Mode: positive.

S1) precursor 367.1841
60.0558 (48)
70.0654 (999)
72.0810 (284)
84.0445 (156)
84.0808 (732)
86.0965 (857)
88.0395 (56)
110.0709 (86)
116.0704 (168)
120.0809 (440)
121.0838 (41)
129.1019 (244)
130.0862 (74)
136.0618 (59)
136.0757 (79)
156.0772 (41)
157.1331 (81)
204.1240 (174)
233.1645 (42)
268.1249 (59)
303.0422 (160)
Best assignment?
Low-mass fragments fit 136.0757 C8H10NO+, 136.0618 C5H6N5+, 130.0862 C6H12NO2+, 120.0809 C8H10N+, 116.0704 C5H10NO2+, 110.0709 C5H8N3+, 88.0395 C3H6NO2+, 86.0965 C5H12N+, 84.0808 C5H10N+, 84.0445 C4H6NO+, 72.0810 C4H10N+, 70.0654 C4H8N+. Commonly read as 120.0809 (phenylalanine immonium), 86.0965 (leucine or isoleucine immonium), 84.0808 (lysine or pipecolate immonium), though other structures fit. No confident formula. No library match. Retention time: 2.1 min.

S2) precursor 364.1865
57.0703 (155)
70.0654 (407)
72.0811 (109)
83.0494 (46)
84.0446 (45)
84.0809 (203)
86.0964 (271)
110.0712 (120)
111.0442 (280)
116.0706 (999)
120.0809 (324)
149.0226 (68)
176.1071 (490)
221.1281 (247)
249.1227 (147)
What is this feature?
Tentatively Phe-Thr-Pro, CC(O)C(NC(=O)C(N)Cc1ccccc1)C(=O)N1CCCC1C(=O)O or a related isomer (C18H25N3O5, [M+H]+). Likely class: Carboxylic acids and derivatives. Estimated probability 0.60. Retention time: 2.0 min.
Fragment ions: 57.0703 = C4H9+ | 70.0654 = C4H8N+ | 72.0811 = C4H10N+ | 83.0494 = C5H7O+ | 84.0446 = C4H6NO+ | 84.0809 = C5H10N+ | 86.0964 = C5H12N+ | 110.0712 = C5H8N3+ | 111.0442 = C6H7O2+ | 116.0706 = C5H10NO2+ | 120.0809 = C8H10N+ | 149.0226 = C8H5O3+ | 176.1071 = C11H14NO+ loss of C7H12N2O4 | 221.1281 = C12H17N2O2+ loss of C6H9NO3 | 249.1227 = C13H17N2O3+ loss of C5H9NO2
Structure candidates for C18H25N3O5 [M+H]+, most likely first: Phe-Thr-Pro, CC(O)C(NC(=O)C(N)Cc1ccccc1)C(=O)N1CCCC1C(=O)O, p=60% | Thr-Phe-Pro, CC(O)C(N)C(=O)NC(Cc1ccccc1)C(=O)N1CCCC1C(=O)O, p=6% | something else, p=34%

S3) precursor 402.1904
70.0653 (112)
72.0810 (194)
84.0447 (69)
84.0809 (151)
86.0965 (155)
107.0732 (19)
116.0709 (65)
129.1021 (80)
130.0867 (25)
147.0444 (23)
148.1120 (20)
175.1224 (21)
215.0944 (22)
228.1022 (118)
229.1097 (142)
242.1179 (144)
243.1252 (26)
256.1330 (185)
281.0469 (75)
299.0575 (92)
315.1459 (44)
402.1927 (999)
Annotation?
Precursor loses C6H10O4 to 256.1330. Ranked ion formulas (unconfirmed): C22H28NO6+ (score 0.74, explains 82%). Assuming C22H28NO6+: assigned ions: 256.1330 C16H18NO2+, 242.1179 C15H16NO2+, 228.1022 C14H14NO2+, 148.1120 C10H14N+, 147.0444 C9H7O2+, 130.0867 C6H12NO2+, 116.0709 C5H10NO2+, 86.0965 C5H12N+, 84.0809 C5H10N+, 84.0447 C4H6NO+, 72.0810 C4H10N+, 70.0653 C4H8N+. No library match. Retention time: 2.1 min.

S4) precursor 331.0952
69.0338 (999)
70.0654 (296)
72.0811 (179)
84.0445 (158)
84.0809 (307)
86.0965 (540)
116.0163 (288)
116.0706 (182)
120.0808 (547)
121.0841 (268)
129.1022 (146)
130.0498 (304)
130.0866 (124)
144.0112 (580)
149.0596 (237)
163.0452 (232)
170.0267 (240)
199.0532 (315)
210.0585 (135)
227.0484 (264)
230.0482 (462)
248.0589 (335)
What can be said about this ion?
Ion formula probably C13H19N2O6S+. Estimated probability 0.70. Retention time: 2.1 min.
Fragment ions: 69.0338 = C4H5O+ | 70.0654 = C4H8N+ | 72.0811 = C4H10N+ | 84.0445 = C4H6NO+ | 84.0809 = C5H10N+ | 86.0965 = C5H12N+ | 116.0163 = C4H6NOS+ | 116.0706 = C5H10NO2+ | 120.0808 = C8H10N+ | 129.1022 = C6H13N2O+ | 130.0498 = C5H8NO3+ | 130.0866 = C6H12NO2+ | 144.0112 = C5H6NO2S+ loss of C8H13NO4 | 149.0596 = C9H9O2+ loss of C4H10N2O4S | 163.0452 = C9H9NS+• | 170.0267 = C7H8NO2S+ loss of C6H11NO4 | 199.0532 = C8H11N2O2S+ loss of C5H8O4 | 210.0585 = C10H12NO2S+ loss of C3H7NO4 | 227.0484 = C9H11N2O3S+ loss of C4H8O3 | 230.0482 = C9H12NO4S+ loss of C4H7NO2 | 248.0589 = C9H14NO5S+ loss of C4H5NO

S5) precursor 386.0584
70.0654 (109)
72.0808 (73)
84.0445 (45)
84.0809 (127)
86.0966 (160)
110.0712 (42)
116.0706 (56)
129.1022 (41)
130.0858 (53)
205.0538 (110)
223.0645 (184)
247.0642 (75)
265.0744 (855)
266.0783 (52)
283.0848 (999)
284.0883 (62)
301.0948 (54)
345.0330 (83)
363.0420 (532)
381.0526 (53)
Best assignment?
Low-mass fragments fit 116.0706 C5H10NO2+, 86.0966 C5H12N+, 84.0809 C5H10N+, 72.0808 C4H10N+, 70.0654 C4H8N+. Commonly read as 86.0966 (leucine or isoleucine immonium), though other structures fit. No confident formula. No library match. Retention time: 2.1 min.

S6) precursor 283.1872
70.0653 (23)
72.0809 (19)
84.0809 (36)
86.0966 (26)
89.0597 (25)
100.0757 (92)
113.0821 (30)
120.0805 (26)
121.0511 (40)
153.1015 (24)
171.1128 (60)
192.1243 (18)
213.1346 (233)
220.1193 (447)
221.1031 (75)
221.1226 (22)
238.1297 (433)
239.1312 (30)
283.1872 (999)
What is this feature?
Precursor loses C2H7N to 238.1297. Low-mass fragments fit 120.0805 C8H10N+, 113.0821 C4H9N4+, 89.0597 C4H9O2+, 86.0966 C5H12N+, 70.0653 C4H8N+. Ranked ion formulas (unconfirmed): C12H23N6O2+ (score 0.14, explains 88%). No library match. Retention time: 2.1 min.

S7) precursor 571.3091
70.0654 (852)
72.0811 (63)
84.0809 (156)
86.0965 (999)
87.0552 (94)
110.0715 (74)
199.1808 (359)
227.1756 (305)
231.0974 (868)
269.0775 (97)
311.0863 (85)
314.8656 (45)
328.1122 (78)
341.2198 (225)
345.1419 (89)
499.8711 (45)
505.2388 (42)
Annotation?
Low-mass fragments fit 87.0552 C3H7N2O+, 86.0965 C5H12N+, 84.0809 C5H10N+, 72.0811 C4H10N+, 70.0654 C4H8N+. Commonly read as 86.0965 (leucine or isoleucine immonium), 84.0809 (lysine or pipecolate immonium), 70.0654 (proline immonium), though other structures fit. No confident formula. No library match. Retention time: 2.1 min.

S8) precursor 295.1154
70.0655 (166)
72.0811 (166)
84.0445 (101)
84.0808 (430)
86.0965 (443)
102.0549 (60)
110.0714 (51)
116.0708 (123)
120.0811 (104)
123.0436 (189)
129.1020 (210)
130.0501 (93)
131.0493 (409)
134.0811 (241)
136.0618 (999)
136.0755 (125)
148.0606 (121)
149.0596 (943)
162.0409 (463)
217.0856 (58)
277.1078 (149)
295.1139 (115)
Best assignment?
Low-mass fragments fit 162.0409 C6H4N5O+, 136.0755 C8H10NO+, 136.0618 C5H6N5+, 134.0811 C5H12NO3+, 130.0501 C5H8NO3+, 120.0811 C8H10N+, 116.0708 C5H10NO2+, 102.0549 C4H8NO2+, 86.0965 C5H12N+, 84.0808 C5H10N+, 84.0445 C4H6NO+, 72.0811 C4H10N+, 70.0655 C4H8N+. Commonly read as 136.0618 (protonated adenine), 86.0965 (leucine or isoleucine immonium), 84.0808 (lysine or pipecolate immonium), though other structures fit. Ranked ion formulas (unconfirmed): C11H15N6O4+ (score 0.48, explains 94%). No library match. Retention time: 2.1 min.

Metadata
Sample origin: Homo sapiens
Mass spectrometer: Q Exactive
Study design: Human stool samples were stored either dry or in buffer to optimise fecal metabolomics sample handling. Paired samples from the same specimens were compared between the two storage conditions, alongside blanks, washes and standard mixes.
Method: C18 RP UHPLC positive, Q Exactive
Treatment: stored dry (no buffer)
Material: stool
Title: Neurogerm Core buffer-stored samples.
MassIVE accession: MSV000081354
